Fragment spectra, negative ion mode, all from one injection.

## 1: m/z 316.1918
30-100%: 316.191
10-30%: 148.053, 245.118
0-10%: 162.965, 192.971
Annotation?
Ion C19H26NO3-, likely [M-H]- of C19H27NO3; structure open. Retention 12.1 min. Energy setting: 30.
Peak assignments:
- m/z 316.191 precursor
- m/z 245.118 C15H17O3- (loss of C4H9N)
- m/z 148.053 C9H8O2-•

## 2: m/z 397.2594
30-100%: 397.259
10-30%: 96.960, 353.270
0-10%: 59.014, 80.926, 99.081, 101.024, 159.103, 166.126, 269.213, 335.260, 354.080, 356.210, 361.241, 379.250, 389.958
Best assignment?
Ion C22H37O6-, likely [M-H]- of C22H38O6; structure open. Retention 12.1 min. Energy setting: 30.
Peak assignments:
- m/z 397.259 precursor
- m/z 379.250 C22H35O5- (loss of H2O)
- m/z 353.270 C21H37O4- (loss of CO2)
- m/z 335.260 C21H35O3- (loss of CH2O3)
- m/z 269.213 C16H29O3-
- m/z 159.103 C8H15O3-
- m/z 101.024 C4H5O3-
- m/z 99.081 C6H11O-
- m/z 59.014 C2H3O2-

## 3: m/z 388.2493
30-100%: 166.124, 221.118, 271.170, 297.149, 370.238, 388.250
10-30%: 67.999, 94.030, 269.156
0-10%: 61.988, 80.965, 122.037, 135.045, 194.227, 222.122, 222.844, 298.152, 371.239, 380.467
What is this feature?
Tentative composition C23H34NO4-. Retention 12.2 min. Energy setting: 30.
Peak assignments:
- m/z 388.250 precursor
- m/z 370.238 C23H32NO3- (loss of H2O)
- m/z 271.170 C18H23O2-
- m/z 221.118 C13H17O3-
- m/z 166.124 C10H16NO-
- m/z 135.045 C8H7O2-
- m/z 94.030 C5H4NO-

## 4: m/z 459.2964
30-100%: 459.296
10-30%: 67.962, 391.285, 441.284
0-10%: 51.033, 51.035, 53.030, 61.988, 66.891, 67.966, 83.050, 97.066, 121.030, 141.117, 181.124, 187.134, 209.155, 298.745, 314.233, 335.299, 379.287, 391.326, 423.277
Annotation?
Tentative composition C24H43O8-. Another ion of the same compound would help confirm this. Retention 12.2 min. Energy setting: 30.

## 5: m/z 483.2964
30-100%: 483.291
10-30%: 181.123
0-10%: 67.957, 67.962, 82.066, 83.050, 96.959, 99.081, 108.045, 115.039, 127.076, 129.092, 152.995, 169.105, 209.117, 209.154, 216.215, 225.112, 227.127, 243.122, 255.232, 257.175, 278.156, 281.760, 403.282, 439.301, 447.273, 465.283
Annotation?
No confident formula. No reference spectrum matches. The spectrum may be mixed. Retention 12.2 min. Energy setting: 30.

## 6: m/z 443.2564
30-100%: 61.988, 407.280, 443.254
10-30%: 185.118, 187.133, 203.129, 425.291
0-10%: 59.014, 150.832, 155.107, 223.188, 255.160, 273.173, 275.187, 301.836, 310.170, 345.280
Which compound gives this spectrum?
Tentative composition C24H40ClO5-. A better scan would help confirm this. Retention 12.2 min. Energy setting: 30.
Peak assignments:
- m/z 443.254 precursor
- m/z 407.280 C24H39O5- (loss of HCl)
- m/z 345.280 C23H37O2- (loss of CH3ClO3)
- m/z 275.187 C14H27O5-
- m/z 255.160 C14H23O4-
- m/z 203.129 C10H19O4-
- m/z 187.133 C10H19O3-
- m/z 185.118 C10H17O3-
- m/z 155.107 C9H15O2-
- m/z 59.014 C2H3O2-

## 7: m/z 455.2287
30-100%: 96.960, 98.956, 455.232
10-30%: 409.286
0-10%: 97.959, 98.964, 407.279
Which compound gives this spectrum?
Tentative composition C24H37O6S-. The selected precursor is its M+2 isotope peak. The spectrum may be mixed. Retention 12.3 min. Energy setting: 30.

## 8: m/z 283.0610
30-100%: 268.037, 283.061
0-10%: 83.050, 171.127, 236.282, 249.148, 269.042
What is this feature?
Tentatively Genkwanin, COc1cc(O)c2c(=O)cc(-c3ccc(O)cc3)oc2c1 or a related isomer (C16H12O5, [M-H]-). Retention 12.3 min. Energy setting: 30.
Peak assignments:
- m/z 283.061 precursor
- m/z 268.037 C15H8O5-•
Ranked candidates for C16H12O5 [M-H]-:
- 38% Genkwanin, COc1cc(O)c2c(=O)cc(-c3ccc(O)cc3)oc2c1
- 10% Oroxylin A, COc1c(O)cc2oc(-c3ccccc3)cc(=O)c2c1O
- 5% Acacetin, COc1ccc(-c2cc(=O)c3c(O)cc(O)cc3o2)cc1
- 4% Prunetin, COc1cc(O)c2c(=O)c(-c3ccc(O)cc3)coc2c1
- 4% wogonin, COc1c(O)cc(O)c2c(=O)cc(-c3ccccc3)oc12
- 39% something else

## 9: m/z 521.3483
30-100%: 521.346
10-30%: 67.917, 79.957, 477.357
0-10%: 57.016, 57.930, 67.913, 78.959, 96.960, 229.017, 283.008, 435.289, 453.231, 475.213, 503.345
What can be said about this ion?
Tentative composition C30H49O7-. Another ion of the same compound would help confirm this. Retention 12.4 min. Energy setting: 30.

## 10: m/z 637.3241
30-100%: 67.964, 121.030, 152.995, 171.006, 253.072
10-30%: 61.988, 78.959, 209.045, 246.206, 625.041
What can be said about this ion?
The ion is C34H45N4O8-. Another ion of the same compound would help confirm this. Retention 12.4 min. Energy setting: 30.

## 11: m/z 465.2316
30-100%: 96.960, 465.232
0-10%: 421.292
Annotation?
Tentative formulas, best first: C25H37O6S- (score 0.58, explains 61%). Top candidate: [M-H]- of C25H38O6S. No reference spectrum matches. The spectrum may be mixed. Retention 12.5 min. Energy setting: 30.

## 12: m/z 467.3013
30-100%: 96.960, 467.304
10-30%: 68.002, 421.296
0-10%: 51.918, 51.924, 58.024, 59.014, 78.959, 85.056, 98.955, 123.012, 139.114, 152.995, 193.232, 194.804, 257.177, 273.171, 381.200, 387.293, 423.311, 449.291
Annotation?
Tentative composition C27H45O4S-. The selected precursor is its M+2 isotope peak. Retention 12.6 min. Energy setting: 30.

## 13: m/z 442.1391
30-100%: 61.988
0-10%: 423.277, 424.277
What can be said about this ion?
Tentative formulas, best first: C19H25ClN3O7- (score 0.20, explains 56%). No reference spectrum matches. Retention 12.7 min. Energy setting: 30.

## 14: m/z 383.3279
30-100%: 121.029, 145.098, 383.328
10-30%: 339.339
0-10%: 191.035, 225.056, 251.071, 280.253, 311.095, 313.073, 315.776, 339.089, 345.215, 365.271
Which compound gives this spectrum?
Tentatively 2-amino-6-(hexadecanoylamino)hexanoic acid, CCCCCCCCCCCCCCCC(=O)NCCCCC(N)C(=O)O or a related isomer (C22H44N2O3, [M-H]-). Retention 12.7 min. Energy setting: 30.
Peak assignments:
- m/z 383.328 precursor
- m/z 339.339 C21H43N2O- (loss of CO2)
- m/z 145.098 C6H13N2O2-
- m/z 121.029 C7H5O2-
Ranked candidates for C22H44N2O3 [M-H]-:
- 25% Lys-C16:0, CCCCCCCCCCCCCCCC(=O)NC(CCCCN)C(=O)O
- 23% 2-amino-6-(hexadecanoylamino)hexanoic acid, CCCCCCCCCCCCCCCC(=O)NCCCCC(N)C(=O)O
- 52% something else

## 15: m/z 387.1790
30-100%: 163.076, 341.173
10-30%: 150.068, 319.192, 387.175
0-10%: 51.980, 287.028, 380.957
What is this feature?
Tentative composition C20H28NaO6-. Another ion of the same compound would help confirm this. Retention 12.7 min. Energy setting: 30.
Peak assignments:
- m/z 387.175 precursor
- m/z 341.173 C19H26NaO4- (loss of CH2O2)
- m/z 319.192 C19H27O4- (loss of CHNaO2)
- m/z 163.076 C10H11O2-
- m/z 150.068 C9H10O2-•

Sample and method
MS platform: Thermo Scientific Q Exactive Plus
